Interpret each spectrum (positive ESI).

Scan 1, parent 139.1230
139.1230 → 100 (C8H15N2+ (precursor)); 74.0971 → 43 (C4H12N+); 56.9656 → 18; 98.0969 → 13 (C6H12N+); 113.9640 → 13
70.0658 → 10 (C4H8N+); 111.9688 → 9; 116.9722 → 8; 97.0764 → 8 (C5H9N2+); 111.0920 → 5 (C6H11N2+)
72.9378 → 5; 95.0859 → 4 (C7H11+); 125.1075 → 4 (C7H13N2+); 96.0812 → 4 (C6H10N+)
Annotation: The ion is C8H15N2+. This scan alone may not settle the call. Retention 3.5 min.

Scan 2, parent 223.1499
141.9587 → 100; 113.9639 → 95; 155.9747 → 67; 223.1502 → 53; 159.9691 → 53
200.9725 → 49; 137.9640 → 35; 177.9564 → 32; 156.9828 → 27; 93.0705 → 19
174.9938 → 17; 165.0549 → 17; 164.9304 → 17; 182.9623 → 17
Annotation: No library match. Formula: undetermined. Retention 3.4 min.

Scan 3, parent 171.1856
100.1125 → 100 (C6H14N+); 109.1015 → 85; 67.0550 → 42 (C5H7+); 142.1465 → 39; 155.1066 → 15
113.1076 → 12 (C6H13N2+); 130.9665 → 10; 148.9770 → 10; 72.0815 → 9 (C4H10N+); 171.1855 → 8 (C10H23N2+ (precursor))
101.1158 → 7; 119.0858 → 7; 95.0860 → 6; 86.0970 → 6 (C5H12N+)
Annotation: Ion C10H23N2+, likely [M+H]+ of C10H22N2; structure open. Retention 3.6 min.

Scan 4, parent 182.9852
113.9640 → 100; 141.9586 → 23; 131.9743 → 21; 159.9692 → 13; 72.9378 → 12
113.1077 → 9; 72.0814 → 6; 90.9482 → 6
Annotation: Likely inorganic or metal-containing ion. Retention 3.5 min.

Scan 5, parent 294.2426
90.9772 → 100; 158.9640 → 38; 80.9485 → 35; 71.0863 → 30 (C5H11+); 277.2161 → 26 (C18H29O2+)
85.1018 → 22 (C6H13+); 147.1169 → 21 (C11H15+); 161.1327 → 20 (C12H17+); 170.1175 → 19 (C9H16NO2+); 81.0704 → 19 (C6H9+)
113.0965 → 17 (C7H13O+); 151.1118 → 16 (C10H15O+); 95.0859 → 16 (C7H11+); 99.0806 → 16 (C6H11O+)
Annotation: Ion formula probably C18H32NO2+. Retention 3.5 min.

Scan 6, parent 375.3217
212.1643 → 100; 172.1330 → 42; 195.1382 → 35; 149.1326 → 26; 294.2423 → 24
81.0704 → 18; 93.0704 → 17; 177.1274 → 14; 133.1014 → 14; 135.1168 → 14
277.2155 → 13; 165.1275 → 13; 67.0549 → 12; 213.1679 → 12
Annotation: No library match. Formula: undetermined. Retention 3.5 min.

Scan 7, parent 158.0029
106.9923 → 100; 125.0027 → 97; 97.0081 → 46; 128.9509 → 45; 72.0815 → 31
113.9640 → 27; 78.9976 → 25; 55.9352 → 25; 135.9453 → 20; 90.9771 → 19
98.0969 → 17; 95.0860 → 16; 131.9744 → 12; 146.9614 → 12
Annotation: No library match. Formula: undetermined. Retention 3.6 min.

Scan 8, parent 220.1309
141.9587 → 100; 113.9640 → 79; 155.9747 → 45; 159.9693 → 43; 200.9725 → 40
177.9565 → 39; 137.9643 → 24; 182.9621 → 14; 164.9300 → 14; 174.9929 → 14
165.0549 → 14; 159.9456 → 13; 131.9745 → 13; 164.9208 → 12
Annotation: Ion formula probably C11H19NNaO2+. Another ion of the same compound would help confirm this. Much of the strong signal is not assigned to this ion. Retention 3.3 min.

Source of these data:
Instrument: Q Exactive
Study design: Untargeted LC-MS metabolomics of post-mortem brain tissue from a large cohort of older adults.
Run type: blank
Title: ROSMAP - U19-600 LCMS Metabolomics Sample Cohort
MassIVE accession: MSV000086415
